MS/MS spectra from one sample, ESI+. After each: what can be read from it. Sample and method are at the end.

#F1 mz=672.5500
59.0496 [15%] C3H7O+
81.0700 [7%] C6H9+
87.0441 [62%] C4H7O2+
95.0856 [7%] C7H11+
109.1012 [6%] C8H13+
125.0960 [8%] C8H13O+
145.1015 [7%] C11H13+
147.1167 [6%] C11H15+
149.1324 [7%] C11H17+
163.1482 [5%] C12H19+
215.1796 [9%] C16H23+
227.1431 [9%] C16H19O+
245.1534 [14%] C16H21O2+
299.2570 [8%]
309.2568 [47%] C23H33+
319.2406 [7%] C24H31+
333.1674 [6%] C14H25N2O7+
337.2520 [28%] C24H33O+
355.2633 [100%] C24H35O2+
356.2665 [8%]
361.2355 [7%]
373.2730 [18%]
Identity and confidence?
Likely formula C37H70N2O7 ([M+NH4]+, ion C37H74N3O7+). This scan alone may not settle the call. It comes off at 433 s.
Structure candidates for C37H70N2O7 [M+NH4]+, most likely first: CC(C)CCCCCCCCCCCC(=O)OC(CCCCCCCCCCCC(C)C)CC(=O)NCC(=O)NC(CO)C(=O)O (22%); something else (78%)

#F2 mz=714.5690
59.0496 [26%] C3H7O+
76.0395 [23%] C2H6NO2+
81.0700 [10%] C6H9+
95.0855 [9%] C7H11+
107.0856 [8%] C8H11+
109.1011 [10%] C8H13+
121.1012 [12%]
133.1012 [8%]
135.1167 [16%]
147.1168 [11%] C11H15+
149.1324 [10%] C11H17+
158.0810 [15%] C7H12NO3+
161.1325 [12%] C12H17+
201.1638 [14%] C15H21+
203.1434 [8%] C14H19O+
211.1481 [14%] C16H19+
215.1796 [21%] C16H23+
229.1590 [12%] C16H21O+
321.2574 [23%] C24H33+
339.2682 [40%] C24H35O+
414.3002 [100%] C26H40NO3+
415.3034 [9%]
What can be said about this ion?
Likely formula C44H75NO6 ([M+H]+, ion C44H76NO6+). It comes off at 434 s.
Structure candidates for C44H75NO6 [M+H]+, most likely first: CCCCCCCCC=CCCCCCCCC(=O)OC1CCC2(C)C(CCC3C2CC(O)C2(C)C(C(C)CCC(=O)NCC(=O)O)CCC32)C1 (in silico) (12%); CCCCCCCCC=CCCCCCCCC(=O)OC1CC2CC(O)CCC2(C)C2CCC3(C)C(C(C)CCC(=O)NCC(=O)O)CCC3C12 (in silico) (4%); something else (84%)

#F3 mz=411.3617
55.0547 [7%] C4H7+
57.0704 [8%] C4H9+
69.0702 [12%] C5H9+
71.0858 [6%] C5H11+
81.0701 [24%] C6H9+
83.0857 [39%] C6H11+
85.1013 [3%] C6H13+
93.0701 [3%] C7H9+
95.0854 [6%] C7H11+
97.0648 [16%] C6H9O+
97.1011 [6%] C7H13+
107.0493 [4%] C7H7O+
107.0857 [3%] C8H11+
109.0649 [11%] C7H9O+
109.1010 [3%] C8H13+
111.1169 [2%] C8H15+
121.1010 [2%]
135.1169 [4%]
149.1319 [3%] C11H17+
157.1009 [5%] C12H13+
163.1482 [3%] C12H19+
411.3619 [100%] C29H47O+ (precursor)
What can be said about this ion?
Tentatively Stigmasta-4,22-dien-3-one, CCC(C=CC(C)C1CCC2C3CCC4=CC(=O)CCC4(C)C3CCC12C)C(C)C (C29H46O, [M+H]+). It comes off at 435 s.
Structure candidates for C29H46O [M+H]+, most likely first: Stigmasta-4,22-dien-3-one, CCC(C=CC(C)C1CCC2C3CCC4=CC(=O)CCC4(C)C3CCC12C)C(C)C (56%); something else (44%)

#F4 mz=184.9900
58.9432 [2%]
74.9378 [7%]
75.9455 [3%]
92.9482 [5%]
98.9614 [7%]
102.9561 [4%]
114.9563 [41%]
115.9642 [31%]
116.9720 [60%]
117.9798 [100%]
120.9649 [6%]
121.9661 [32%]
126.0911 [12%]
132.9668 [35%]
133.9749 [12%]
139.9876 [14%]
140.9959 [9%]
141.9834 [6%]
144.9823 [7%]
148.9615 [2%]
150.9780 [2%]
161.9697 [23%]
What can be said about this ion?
Likely inorganic or metal-containing ion. It comes off at 435 s.

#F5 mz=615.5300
57.0340 [3%]
59.0497 [25%] C3H7O+
67.0547 [3%]
81.0700 [5%] C6H9+
83.0855 [3%]
87.0442 [100%] C4H7O2+
88.0474 [3%]
93.0697 [2%]
95.0857 [3%]
117.0910 [3%]
119.0860 [2%]
133.1021 [2%]
262.2515 [2%]
264.2676 [41%]
265.2714 [8%]
275.1252 [4%]
301.1756 [4%]
302.1811 [10%]
303.1852 [2%]
333.2769 [10%]
563.7994 [2%]
615.5303 [67%] C38H72NaO4+ (precursor)
What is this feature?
Likely formula C38H72O4 ([M+Na]+, ion C38H72NaO4+). This scan alone may not settle the call. It comes off at 436 s.
Structure candidates for C38H72O4 [M+Na]+, most likely first: 14-[(Z)-octadec-9-enoyl]oxyicosanoic acid, CCCCCCCCC=CCCCCCCCC(=O)OC(CCCCCC)CCCCCCCCCCCCC(=O)O (6%); 9-[(Z)-octadec-9-enoyl]oxyicosanoic acid, CCCCCCCCC=CCCCCCCCC(=O)OC(CCCCCCCCCCC)CCCCCCCC(=O)O (5%); 12-[(Z)-octadec-9-enoyl]oxyicosanoic acid, CCCCCCCCC=CCCCCCCCC(=O)OC(CCCCCCCC)CCCCCCCCCCC(=O)O (4%); 7-[(Z)-octadec-9-enoyl]oxyicosanoic acid, CCCCCCCCC=CCCCCCCCC(=O)OC(CCCCCCCCCCCCC)CCCCCC(=O)O (4%); 5-[(Z)-octadec-9-enoyl]oxyicosanoic acid, CCCCCCCCC=CCCCCCCCC(=O)OC(CCCCCCCCCCCCCCC)CCCC(=O)O (4%); something else (77%)

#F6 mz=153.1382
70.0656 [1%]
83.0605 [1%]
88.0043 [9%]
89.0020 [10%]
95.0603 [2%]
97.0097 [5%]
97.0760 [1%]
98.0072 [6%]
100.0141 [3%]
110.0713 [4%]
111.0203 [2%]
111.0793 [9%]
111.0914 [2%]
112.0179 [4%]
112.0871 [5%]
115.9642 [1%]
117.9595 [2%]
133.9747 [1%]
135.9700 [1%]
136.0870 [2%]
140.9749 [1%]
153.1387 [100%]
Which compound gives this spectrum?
Composition C9H17N2+; not identified further. Another ion of the same compound would help confirm this. It comes off at 436 s.

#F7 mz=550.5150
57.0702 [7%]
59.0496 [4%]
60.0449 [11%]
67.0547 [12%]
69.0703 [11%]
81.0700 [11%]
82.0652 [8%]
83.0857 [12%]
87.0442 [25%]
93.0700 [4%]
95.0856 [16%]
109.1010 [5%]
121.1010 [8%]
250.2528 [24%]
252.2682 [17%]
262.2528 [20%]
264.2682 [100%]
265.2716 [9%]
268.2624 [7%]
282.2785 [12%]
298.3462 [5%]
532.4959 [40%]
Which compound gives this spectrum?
Fragments with one fitting formula: 95.0856 C7H11+, 87.0442 C4H7O2+, 83.0857 C6H11+, 82.0652 C5H8N+, 81.0700 C6H9+, 69.0703 C5H9+, 67.0547 C5H7+, 60.0449 C2H6NO+, 57.0702 C4H9+. Formula: undetermined. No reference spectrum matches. It comes off at 436 s.

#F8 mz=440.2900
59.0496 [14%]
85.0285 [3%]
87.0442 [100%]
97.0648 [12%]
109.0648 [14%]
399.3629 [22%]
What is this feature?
Fragments with one fitting formula: 87.0442 C4H7O2+, 59.0496 C3H7O+. Tentative formulas, best first: C26H38N3O3+ 0.45. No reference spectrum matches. It comes off at 436 s.

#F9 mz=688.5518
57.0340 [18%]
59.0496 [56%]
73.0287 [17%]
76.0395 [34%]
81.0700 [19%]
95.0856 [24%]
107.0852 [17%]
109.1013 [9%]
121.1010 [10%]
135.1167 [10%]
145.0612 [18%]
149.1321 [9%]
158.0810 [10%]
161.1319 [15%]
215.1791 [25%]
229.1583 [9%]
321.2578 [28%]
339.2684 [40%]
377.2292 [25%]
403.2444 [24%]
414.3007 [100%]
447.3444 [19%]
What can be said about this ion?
Fragments with one fitting formula: 161.1319 C12H17+, 149.1321 C11H17+, 109.1013 C8H13+, 107.0852 C8H11+, 95.0856 C7H11+, 81.0700 C6H9+, 76.0395 C2H6NO2+, 73.0287 C3H5O2+, 59.0496 C3H7O+, 57.0340 C3H5O+. Formula: undetermined. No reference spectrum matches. It comes off at 437 s.

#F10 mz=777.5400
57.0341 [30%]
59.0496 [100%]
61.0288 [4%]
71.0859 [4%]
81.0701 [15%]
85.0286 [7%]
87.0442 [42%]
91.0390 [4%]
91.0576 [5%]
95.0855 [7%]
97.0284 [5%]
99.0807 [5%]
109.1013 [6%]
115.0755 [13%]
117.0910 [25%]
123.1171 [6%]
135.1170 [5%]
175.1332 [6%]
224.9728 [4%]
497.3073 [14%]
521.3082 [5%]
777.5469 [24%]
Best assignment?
Fragments with one fitting formula: 123.1171 C9H15+, 109.1013 C8H13+, 95.0855 C7H11+, 87.0442 C4H7O2+, 85.0286 C4H5O2+, 81.0701 C6H9+, 59.0496 C3H7O+, 57.0341 C3H5O+. Formula: undetermined. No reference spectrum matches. It comes off at 437 s.

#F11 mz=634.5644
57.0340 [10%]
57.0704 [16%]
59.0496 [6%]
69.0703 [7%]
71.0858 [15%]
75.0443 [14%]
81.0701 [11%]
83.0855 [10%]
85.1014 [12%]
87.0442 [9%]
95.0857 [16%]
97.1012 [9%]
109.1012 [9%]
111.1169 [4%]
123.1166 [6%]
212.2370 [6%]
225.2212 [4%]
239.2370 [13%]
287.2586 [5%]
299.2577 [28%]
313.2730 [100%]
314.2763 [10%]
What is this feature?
Fragments with one fitting formula: 123.1166 C9H15+, 109.1012 C8H13+, 97.1012 C7H13+, 95.0857 C7H11+, 87.0442 C4H7O2+, 85.1014 C6H13+, 83.0855 C6H11+, 81.0701 C6H9+, 75.0443 C3H7O2+, 71.0858 C5H11+, 69.0703 C5H9+, 59.0496 C3H7O+, 57.0704 C4H9+, 57.0340 C3H5O+. Formula: undetermined. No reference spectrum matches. It comes off at 438 s.

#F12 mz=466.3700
57.0704 [48%] C4H9+
71.0859 [46%] C5H11+
73.0288 [65%] C3H5O2+
81.0701 [6%] C6H9+
85.1013 [23%] C6H13+
89.0598 [100%]
133.0859 [73%]
151.0968 [6%] C6H15O4+
154.1170 [6%]
183.0413 [7%]
239.1493 [88%] C10H23O6+
259.3271 [7%]
281.9333 [6%]
421.3536 [9%] C23H49O6+ (CH3NO lost)
Best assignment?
Ion formula probably C24H52NO7+. This scan alone may not settle the call. It comes off at 438 s.

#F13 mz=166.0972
59.0608 [4%]
83.0605 [17%] C4H7N2+ (C4H5NO lost)
97.0761 [2%]
107.0603 [5%] C6H7N2+ (C2H5NO lost)
120.0805 [7%]
122.0712 [26%] C6H8N3+ (C2H4O lost)
123.0912 [4%] C7H11N2+ (HNCO lost)
124.0870 [100%] C6H10N3+ (C2H2O lost)
125.0712 [9%] C6H9N2O+ (C2H3N lost)
125.0821 [49%]
148.0869 [7%] C8H10N3+ (H2O lost)
166.0975 [34%] C8H12N3O+ (precursor)
What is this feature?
Likely formula C8H11N3O ([M+H]+, ion C8H12N3O+). It comes off at 439 s.
Structure candidates for C8H11N3O [M+H]+, most likely first: N-(2,5-dimethylpyrimidin-4-yl)acetamide, CC(=O)Nc1nc(C)ncc1C (in silico) (9%); CC(=O)Nc1cnc(C)nc1C (in silico) (4%); CC(=O)Nc1nc(C)cnc1C (in silico) (4%); something else (83%)

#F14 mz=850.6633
57.0341 [5%] C3H5O+
57.0704 [14%] C4H9+
59.0496 [9%] C3H7O+
67.0546 [4%] C5H7+
69.0701 [6%] C5H9+
71.0858 [14%] C5H11+
75.0443 [3%]
81.0701 [11%] C6H9+
83.0857 [8%] C6H11+
85.1013 [9%] C6H13+
95.0855 [17%] C7H11+
97.1012 [7%] C7H13+
109.1013 [9%] C8H13+
111.1171 [3%]
123.1168 [6%] C9H15+
137.1324 [3%]
239.2369 [12%] C16H31O+
257.2470 [4%]
313.2730 [100%] C19H37O3+
314.2760 [8%]
331.2842 [8%] C19H39O4+
339.2898 [4%] C21H39O3+
What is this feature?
A weak lead: PC 42:3, C50H94NO8P, [M+H-H2O]+. This scan alone may not settle the call. It comes off at 439 s.

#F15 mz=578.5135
59.0496 [11%] C3H7O+
67.0547 [2%] C5H7+
69.0702 [2%] C5H9+
71.0856 [1%] C5H11+
81.0700 [2%] C6H9+
87.0442 [20%] C4H7O2+
95.0853 [2%] C7H11+
109.1012 [2%] C8H13+
117.0913 [1%] C6H13O2+
140.8517 [1%]
142.9386 [1%]
159.1017 [3%] C8H15O3+
164.9208 [2%]
264.2684 [22%] C18H34N+
265.2704 [1%]
578.5125 [100%] C34H69NNaO4+ (precursor)
Identity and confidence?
Ion formula probably C34H69NNaO4+. Another ion of the same compound would help confirm this. It comes off at 439 s.

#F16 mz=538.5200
57.0704 [10%] C4H9+
60.0449 [22%] C2H6NO+
67.0547 [8%] C5H7+
69.0704 [8%] C5H9+
81.0701 [18%] C6H9+
83.0857 [8%] C6H11+
95.0855 [18%] C7H11+
97.1013 [7%] C7H13+
109.1012 [10%] C8H13+
111.0441 [8%] C6H7O2+
135.1168 [7%]
256.2640 [16%] C16H34NO+
264.2682 [28%] C18H34N+
265.2716 [25%]
266.2832 [11%] C18H36N+
281.2950 [24%]
282.2777 [100%] C18H36NO+
283.2821 [32%]
284.2950 [14%] C18H38NO+
299.3051 [22%]
520.5083 [61%] C34H66NO2+ (H2O lost)
538.5242 [17%] C34H68NO3+ (precursor)
Annotation?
Probably Cer 34:1;O2, C34H67NO3, as [M+H]+. This scan alone may not settle the call. It comes off at 439 s.

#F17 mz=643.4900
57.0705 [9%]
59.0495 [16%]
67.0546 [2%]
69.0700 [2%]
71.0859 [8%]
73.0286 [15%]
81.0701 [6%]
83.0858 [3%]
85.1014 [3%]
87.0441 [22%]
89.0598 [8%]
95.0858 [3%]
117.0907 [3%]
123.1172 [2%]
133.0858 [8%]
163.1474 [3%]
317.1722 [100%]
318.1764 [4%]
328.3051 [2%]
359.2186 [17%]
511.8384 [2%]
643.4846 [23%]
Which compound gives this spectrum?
Fragments with one fitting formula: 89.0598 C4H9O2+, 87.0441 C4H7O2+, 81.0701 C6H9+, 73.0286 C3H5O2+, 71.0859 C5H11+, 59.0495 C3H7O+, 57.0705 C4H9+. Tentative formulas, best first: C35H67N2O8+ 0.12. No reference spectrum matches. It comes off at 440 s.

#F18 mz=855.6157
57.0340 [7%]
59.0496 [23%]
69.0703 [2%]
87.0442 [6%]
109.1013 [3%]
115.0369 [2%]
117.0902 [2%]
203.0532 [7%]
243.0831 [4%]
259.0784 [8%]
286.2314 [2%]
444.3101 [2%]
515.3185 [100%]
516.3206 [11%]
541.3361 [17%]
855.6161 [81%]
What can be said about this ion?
Fragments with one fitting formula: 87.0442 C4H7O2+, 59.0496 C3H7O+, 57.0340 C3H5O+. Formula: undetermined. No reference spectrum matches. It comes off at 441 s.

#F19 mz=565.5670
60.0449 [4%]
81.0700 [4%]
95.0855 [4%] C7H11+
145.0857 [3%]
264.2674 [4%]
281.2945 [28%] C18H37N2+
282.2784 [100%] C18H36NO+
283.2829 [7%]
284.2944 [4%]
299.3050 [25%] C18H39N2O+
309.3256 [35%] C20H41N2+
310.3094 [100%] C20H40NO+
311.3137 [6%]
327.3365 [27%] C20H43N2O+
546.5225 [6%]
547.5217 [5%]
565.5685 [12%] C36H73N2O2+ (precursor)
Identity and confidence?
Likely N-[2-(hexadecanoylamino)ethyl]octadecanamide, CCCCCCCCCCCCCCCCCC(=O)NCCNC(=O)CCCCCCCCCCCCCCC or a close isomer (C36H72N2O2, [M+H]+). It comes off at 442 s.
Structure candidates for C36H72N2O2 [M+H]+, most likely first: N-[2-(hexadecanoylamino)ethyl]octadecanamide, CCCCCCCCCCCCCCCCCC(=O)NCCNC(=O)CCCCCCCCCCCCCCC (73%); something else (27%)

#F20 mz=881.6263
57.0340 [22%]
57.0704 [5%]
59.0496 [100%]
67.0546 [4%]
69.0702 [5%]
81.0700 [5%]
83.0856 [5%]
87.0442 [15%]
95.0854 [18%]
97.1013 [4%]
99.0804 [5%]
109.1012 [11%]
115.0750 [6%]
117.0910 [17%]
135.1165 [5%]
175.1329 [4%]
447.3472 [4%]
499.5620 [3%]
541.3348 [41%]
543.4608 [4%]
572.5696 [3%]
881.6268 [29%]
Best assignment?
Fragments with one fitting formula: 109.1012 C8H13+, 95.0854 C7H11+, 87.0442 C4H7O2+, 81.0700 C6H9+, 69.0702 C5H9+, 59.0496 C3H7O+, 57.0340 C3H5O+. Formula: undetermined. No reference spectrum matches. It comes off at 443 s.

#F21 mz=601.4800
81.0700 [3%]
261.1459 [100%] C14H22NaO3+
262.1494 [5%]
329.2455 [2%]
601.4750 [44%] C36H66NaO5+ (precursor)
Which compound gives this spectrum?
Ion formula probably C36H66NaO5+. Another ion of the same compound would help confirm this. It comes off at 443 s.

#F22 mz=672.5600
59.0496 [17%] C3H7O+
81.0700 [11%] C6H9+
83.0856 [8%] C6H11+
87.0441 [72%] C4H7O2+
95.0856 [11%] C7H11+
107.0855 [10%] C8H11+
109.1013 [10%] C8H13+
121.1011 [9%]
135.1167 [14%]
147.1167 [10%] C11H15+
149.1323 [15%] C11H17+
161.1326 [11%] C12H17+
201.1632 [8%] C15H21+
215.1794 [9%] C16H23+
297.2418 [9%] C18H33O3+
309.2565 [19%] C23H33+
333.1646 [10%]
337.2509 [12%] C24H33O+
339.2679 [11%] C24H35O+
355.2630 [40%] C24H35O2+
357.2789 [100%] C24H37O2+
358.2827 [8%]
Which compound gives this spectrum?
Ion formula probably C42H74NO5+. This scan alone may not settle the call. It comes off at 443 s.
Structure candidates for C42H70O5 [M+NH4]+, most likely first: CCCCCC=CCC=CCCCCCCCC(=O)OC1CCC2(C)C(CCC3C2CC(O)C2(C)C(C(C)CCC(=O)O)CCC32)C1 (7%); CCCCCC=CCC=CCCCCCCCC(=O)OC1CCC2(C)C(C1)CC(O)C1C2CCC2(C)C(C(C)CCC(=O)O)CCC12 (in silico) (6%); something else (87%)

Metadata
Source: Homo sapiens
Acquired on: Q Exactive
This injection: material: feces; extract: ethanol-water (9:1); method: C18 positive ESI, Q Exactive; clinical group: healthy
Dataset: Amerindians UrbanizationGradient
